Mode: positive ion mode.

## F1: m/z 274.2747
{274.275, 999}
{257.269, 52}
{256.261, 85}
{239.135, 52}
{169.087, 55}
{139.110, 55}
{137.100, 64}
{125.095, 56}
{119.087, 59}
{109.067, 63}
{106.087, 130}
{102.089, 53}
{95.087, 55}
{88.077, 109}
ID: Ion formula C16H36NO2+; adduct and structure open. Eluted at 245 s.

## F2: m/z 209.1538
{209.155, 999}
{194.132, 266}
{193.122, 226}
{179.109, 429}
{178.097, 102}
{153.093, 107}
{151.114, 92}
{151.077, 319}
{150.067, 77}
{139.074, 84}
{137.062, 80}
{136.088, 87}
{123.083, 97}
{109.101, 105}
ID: Ion formula probably C13H21O2+. This spectrum alone may not be enough to confirm it. Eluted at 256 s.

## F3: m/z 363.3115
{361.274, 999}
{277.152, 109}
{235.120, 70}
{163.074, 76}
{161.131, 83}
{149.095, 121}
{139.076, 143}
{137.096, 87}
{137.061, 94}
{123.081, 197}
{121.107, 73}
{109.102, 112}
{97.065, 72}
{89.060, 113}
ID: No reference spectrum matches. Formula: undetermined. Fragments with one fitting formula: 89.060 C4H9O2+. Eluted at 334 s.

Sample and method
MS platform: impact HD
Study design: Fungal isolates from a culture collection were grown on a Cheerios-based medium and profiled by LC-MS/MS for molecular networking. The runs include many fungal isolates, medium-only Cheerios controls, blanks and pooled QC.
Method: LC-MS/MS, Bruker impact HD
Run type: blank
Dataset: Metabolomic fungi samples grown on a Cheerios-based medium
